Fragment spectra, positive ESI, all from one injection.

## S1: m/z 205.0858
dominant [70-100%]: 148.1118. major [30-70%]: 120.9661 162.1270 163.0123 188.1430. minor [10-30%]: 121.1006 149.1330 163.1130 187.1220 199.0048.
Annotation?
Tentative composition C12H13O3+. A better scan would help confirm this. tR 78.9 min.

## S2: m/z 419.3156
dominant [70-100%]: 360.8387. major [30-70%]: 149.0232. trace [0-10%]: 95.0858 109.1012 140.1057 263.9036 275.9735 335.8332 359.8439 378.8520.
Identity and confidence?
Likely formula C26H42O4 ([M+H]+, ion C26H43O4+). Some main peaks are unassigned, so the spectrum may be mixed. tR 79.5 min.

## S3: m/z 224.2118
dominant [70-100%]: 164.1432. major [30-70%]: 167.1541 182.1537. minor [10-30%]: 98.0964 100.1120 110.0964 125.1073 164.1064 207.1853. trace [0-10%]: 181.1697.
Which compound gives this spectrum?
Likely formula C13H25N3 ([M+H]+, ion C13H26N3+). tR 78.1 min.
Fragment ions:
98.0964 C6H12N+
100.1120 C6H14N+
110.0964 C7H12N+
125.1073 C7H13N2+ (C6H13N lost)
164.1432 C11H18N+ (C2H8N2 lost)
167.1541 C10H19N2+ (C3H7N lost)
181.1697 C11H21N2+ (C2H5N lost)
207.1853 C13H23N2+ (NH3 lost)
Candidates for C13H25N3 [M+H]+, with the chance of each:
0.11 CC(C)C1N2CC3(C)CN1CC(C)(C2)C3N
0.89 other

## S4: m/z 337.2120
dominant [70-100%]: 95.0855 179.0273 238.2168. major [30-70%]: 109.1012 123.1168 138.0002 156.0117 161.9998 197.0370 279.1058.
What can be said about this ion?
By mass alone: 123.1168 C9H15+, 109.1012 C8H13+, 95.0855 C7H11+. No formula scored well. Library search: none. tR 79.6 min.

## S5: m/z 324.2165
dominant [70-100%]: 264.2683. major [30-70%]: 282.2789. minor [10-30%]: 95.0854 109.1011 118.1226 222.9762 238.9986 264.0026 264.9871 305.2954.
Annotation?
Tentative composition C18H30NO4+. A better scan would help confirm this. tR 79.6 min.

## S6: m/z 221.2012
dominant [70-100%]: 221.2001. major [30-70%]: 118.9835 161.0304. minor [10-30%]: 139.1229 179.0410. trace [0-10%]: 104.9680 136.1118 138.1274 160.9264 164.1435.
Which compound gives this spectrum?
Tentative composition C14H25N2+. Another ion of the same compound would help confirm this. tR 80.0 min.

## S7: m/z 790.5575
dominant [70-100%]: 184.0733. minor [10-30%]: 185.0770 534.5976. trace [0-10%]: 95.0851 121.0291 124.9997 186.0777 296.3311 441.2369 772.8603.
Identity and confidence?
Likely formula C42H80NO10P ([M+H]+, ion C42H81NO10P+). tR 78.4 min.
Fragment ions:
124.9997 C2H6O4P+
184.0733 C5H15NO4P+
534.5976 C37H76N+

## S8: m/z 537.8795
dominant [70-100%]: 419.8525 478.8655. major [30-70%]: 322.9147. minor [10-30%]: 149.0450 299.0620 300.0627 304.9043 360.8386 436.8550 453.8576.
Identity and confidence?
Likely inorganic or metal-containing ion. tR 78.8 min.

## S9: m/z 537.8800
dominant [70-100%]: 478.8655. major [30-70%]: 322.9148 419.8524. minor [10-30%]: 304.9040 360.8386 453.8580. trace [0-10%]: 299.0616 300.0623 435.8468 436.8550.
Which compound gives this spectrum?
Likely inorganic or metal-containing ion. tR 79.9 min.

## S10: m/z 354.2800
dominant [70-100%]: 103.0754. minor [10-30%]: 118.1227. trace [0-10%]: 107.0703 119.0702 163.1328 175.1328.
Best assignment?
By mass alone: 163.1328 C8H19O3+, 118.1227 C6H16NO+. No formula scored well. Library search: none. tR 79.2 min.

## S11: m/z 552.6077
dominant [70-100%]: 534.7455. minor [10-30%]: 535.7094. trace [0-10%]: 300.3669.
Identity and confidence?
Tentative composition C37H78NO+. tR 78.9 min.

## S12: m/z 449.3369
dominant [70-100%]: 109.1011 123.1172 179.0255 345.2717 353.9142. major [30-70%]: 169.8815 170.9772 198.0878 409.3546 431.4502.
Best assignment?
Tentative composition C26H45N2O4+. tR 79.0 min.

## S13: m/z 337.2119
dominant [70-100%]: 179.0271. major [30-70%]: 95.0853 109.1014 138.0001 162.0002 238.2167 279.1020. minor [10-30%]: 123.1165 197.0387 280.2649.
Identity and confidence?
By mass alone: 123.1165 C9H15+, 109.1014 C8H13+, 95.0853 C7H11+. No formula scored well. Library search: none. tR 78.6 min.

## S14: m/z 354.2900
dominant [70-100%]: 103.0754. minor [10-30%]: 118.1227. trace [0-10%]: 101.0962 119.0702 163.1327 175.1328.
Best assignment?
By mass alone: 119.0702 C5H11O3+, 118.1227 C6H16NO+. No formula scored well. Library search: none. tR 80.3 min.

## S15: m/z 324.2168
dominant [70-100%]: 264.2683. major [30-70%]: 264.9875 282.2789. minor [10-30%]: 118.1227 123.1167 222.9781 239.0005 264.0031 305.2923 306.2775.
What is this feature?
By mass alone: 123.1167 C9H15+, 118.1227 C6H16NO+. No formula scored well. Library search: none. tR 78.6 min.

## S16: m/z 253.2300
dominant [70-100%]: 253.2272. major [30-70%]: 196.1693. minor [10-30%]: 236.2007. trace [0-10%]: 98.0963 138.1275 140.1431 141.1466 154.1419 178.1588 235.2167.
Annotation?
Likely formula C15H28N2O ([M+H]+, ion C15H29N2O+). tR 78.3 min.
Fragment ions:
98.0963 C6H12N+
138.1275 C9H16N+
140.1431 C9H18N+
178.1588 C12H20N+ (C3H9NO lost)
196.1693 C12H22NO+ (C3H7N lost)
235.2167 C15H27N2+ (H2O lost)
236.2007 C15H26NO+ (NH3 lost)
253.2272 precursor

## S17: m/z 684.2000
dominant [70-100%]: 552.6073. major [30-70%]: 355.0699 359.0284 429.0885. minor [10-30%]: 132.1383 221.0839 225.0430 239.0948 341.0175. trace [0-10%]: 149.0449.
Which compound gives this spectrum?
Likely siloxane background ion. tR 78.7 min.

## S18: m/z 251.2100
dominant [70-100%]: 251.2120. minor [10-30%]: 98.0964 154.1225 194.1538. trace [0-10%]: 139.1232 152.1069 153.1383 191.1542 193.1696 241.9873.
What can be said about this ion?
Formula candidates: C15H27N2O+ 0.85. Top candidate: [M+H]+ of C15H26N2O. Assuming C15H27N2O+: fragment formulas: 194.1538 C12H20NO+, 193.1696 C12H21N2+, 191.1542 C12H19N2+, 154.1225 C9H16NO+, 153.1383 C9H17N2+, 152.1069 C9H14NO+, 139.1232 C8H15N2+, 98.0964 C6H12N+. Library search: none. tR 79.7 min.

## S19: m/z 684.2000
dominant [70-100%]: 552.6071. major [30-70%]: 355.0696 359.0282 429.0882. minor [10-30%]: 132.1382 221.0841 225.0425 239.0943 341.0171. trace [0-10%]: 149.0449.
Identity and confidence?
Likely siloxane background ion. tR 80.5 min.

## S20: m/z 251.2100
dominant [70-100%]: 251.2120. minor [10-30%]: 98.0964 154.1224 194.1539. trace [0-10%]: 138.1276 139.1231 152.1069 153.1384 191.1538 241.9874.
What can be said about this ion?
Formula candidates: C15H27N2O+ 0.81. Top candidate: [M+H]+ of C15H26N2O. Assuming C15H27N2O+: main product ions: 194.1539 C12H20NO+, 191.1538 C12H19N2+, 154.1224 C9H16NO+, 153.1384 C9H17N2+, 152.1069 C9H14NO+, 139.1231 C8H15N2+, 138.1276 C9H16N+, 98.0964 C6H12N+. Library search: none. tR 78.6 min.

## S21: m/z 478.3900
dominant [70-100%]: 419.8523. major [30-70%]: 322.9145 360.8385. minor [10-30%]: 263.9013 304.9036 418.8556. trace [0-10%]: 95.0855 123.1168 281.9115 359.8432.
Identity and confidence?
By mass alone: 123.1168 C9H15+, 95.0855 C7H11+. No formula scored well. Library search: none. tR 80.6 min.

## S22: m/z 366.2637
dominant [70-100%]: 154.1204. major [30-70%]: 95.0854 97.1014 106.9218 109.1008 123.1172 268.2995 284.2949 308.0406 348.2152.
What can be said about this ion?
Tentative composition C21H36NO4+. A better scan would help confirm this. tR 78.3 min.

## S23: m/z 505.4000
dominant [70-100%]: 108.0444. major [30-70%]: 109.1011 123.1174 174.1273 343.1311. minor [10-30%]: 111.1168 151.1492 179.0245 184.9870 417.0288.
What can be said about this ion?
By mass alone: 174.1273 C12H16N+, 123.1174 C9H15+, 111.1168 C8H15+, 109.1011 C8H13+. No formula scored well. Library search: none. tR 79.8 min.

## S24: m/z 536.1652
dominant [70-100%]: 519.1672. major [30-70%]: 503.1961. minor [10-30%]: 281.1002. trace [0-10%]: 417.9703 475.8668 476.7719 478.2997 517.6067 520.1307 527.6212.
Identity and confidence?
Likely siloxane background ion. A better scan would help confirm this. tR 79.5 min.

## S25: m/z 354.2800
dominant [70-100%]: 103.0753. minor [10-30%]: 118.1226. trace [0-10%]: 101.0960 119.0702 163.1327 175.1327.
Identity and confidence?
By mass alone: 163.1327 C8H19O3+, 119.0702 C5H11O3+, 118.1226 C6H16NO+. No formula scored well. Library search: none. tR 78.2 min.

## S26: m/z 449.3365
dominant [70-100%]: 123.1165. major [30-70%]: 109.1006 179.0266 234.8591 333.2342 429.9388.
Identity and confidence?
Tentative composition C26H45N2O4+. A better scan would help confirm this. tR 80.1 min.
Fragment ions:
109.1006 C8H13+
123.1165 C9H15+
333.2342 C23H29N2+

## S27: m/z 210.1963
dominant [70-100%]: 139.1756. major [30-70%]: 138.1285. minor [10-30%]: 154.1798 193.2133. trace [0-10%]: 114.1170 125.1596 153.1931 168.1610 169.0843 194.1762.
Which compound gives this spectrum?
Composition C12H24N3+; not identified further. A better scan would help confirm this. Some main peaks are unassigned, so the spectrum may be mixed. tR 78.9 min.

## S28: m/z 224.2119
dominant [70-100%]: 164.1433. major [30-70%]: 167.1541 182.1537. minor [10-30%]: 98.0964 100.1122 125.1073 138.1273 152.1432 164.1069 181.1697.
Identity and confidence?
Likely formula C13H25N3 ([M+H]+, ion C13H26N3+). tR 80.2 min.
Fragment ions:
98.0964 C6H12N+
100.1122 C6H14N+
125.1073 C7H13N2+ (C6H13N lost)
138.1273 C9H16N+ (C4H10N2 lost)
152.1432 C10H18N+ (C3H8N2 lost)
164.1433 C11H18N+ (C2H8N2 lost)
167.1541 C10H19N2+ (C3H7N lost)
181.1697 C11H21N2+ (C2H5N lost)
Candidates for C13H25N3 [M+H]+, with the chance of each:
0.11 CC(C)C1N2CC3(C)CN1CC(C)(C2)C3N
0.89 other

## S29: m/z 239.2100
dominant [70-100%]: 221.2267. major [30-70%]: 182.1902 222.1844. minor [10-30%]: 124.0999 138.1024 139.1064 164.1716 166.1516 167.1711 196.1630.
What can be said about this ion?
Composition C14H27N2O+; not identified further. A better scan would help confirm this. Some main peaks are unassigned, so the spectrum may be mixed. tR 78.1 min.

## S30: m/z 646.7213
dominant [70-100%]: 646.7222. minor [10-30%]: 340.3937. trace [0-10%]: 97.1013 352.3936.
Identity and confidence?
Tentative composition C45H92N+. tR 78.2 min.
Fragment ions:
97.1013 C7H13+
340.3937 C23H50N+
646.7222 precursor
Candidates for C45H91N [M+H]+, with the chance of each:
0.11 CCCCCCCCC=CCCCCCCCCCCCCN(C)CCCCCCCCCCCCCCCCCCCCCC (in silico)
0.89 other

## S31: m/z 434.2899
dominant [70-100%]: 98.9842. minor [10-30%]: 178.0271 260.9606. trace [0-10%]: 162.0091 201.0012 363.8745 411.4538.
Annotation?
Tentative composition C25H40NO5+. A better scan would help confirm this. Some main peaks are unassigned, so the spectrum may be mixed. tR 79.3 min.

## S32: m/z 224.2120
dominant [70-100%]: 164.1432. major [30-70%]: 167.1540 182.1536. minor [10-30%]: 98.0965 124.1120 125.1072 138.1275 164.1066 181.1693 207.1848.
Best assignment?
Likely formula C13H25N3 ([M+H]+, ion C13H26N3+). tR 79.1 min.
Fragment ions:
98.0965 C6H12N+
124.1120 C8H14N+
125.1072 C7H13N2+ (C6H13N lost)
138.1275 C9H16N+ (C4H10N2 lost)
164.1432 C11H18N+ (C2H8N2 lost)
167.1540 C10H19N2+ (C3H7N lost)
181.1693 C11H21N2+ (C2H5N lost)
207.1848 C13H23N2+ (NH3 lost)
Candidates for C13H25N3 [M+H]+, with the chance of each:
0.11 CC(C)C1N2CC3(C)CN1CC(C)(C2)C3N
0.89 other

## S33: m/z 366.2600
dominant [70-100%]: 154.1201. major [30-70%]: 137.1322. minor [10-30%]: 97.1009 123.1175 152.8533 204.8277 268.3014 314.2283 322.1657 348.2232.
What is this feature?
By mass alone: 137.1322 C10H17+, 123.1175 C9H15+, 97.1009 C7H13+. No formula scored well. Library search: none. tR 79.3 min.

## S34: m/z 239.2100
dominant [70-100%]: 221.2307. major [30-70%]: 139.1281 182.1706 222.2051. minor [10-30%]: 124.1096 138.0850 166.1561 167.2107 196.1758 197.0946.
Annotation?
Composition C14H27N2O+; not identified further. A better scan would help confirm this. Some main peaks are unassigned, so the spectrum may be mixed. tR 80.2 min.

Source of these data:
Sample origin: Homo sapiens
Mass spectrometer: LTQ Orbitrap Velos
Sample: method: lipidomics LC-MS/MS positive mode, HSS T3 column, LTQ Orbitrap Velos; treatment: icMERS-CoV infection; time: 0 h; material: primary human airway epithelial cells
Dataset: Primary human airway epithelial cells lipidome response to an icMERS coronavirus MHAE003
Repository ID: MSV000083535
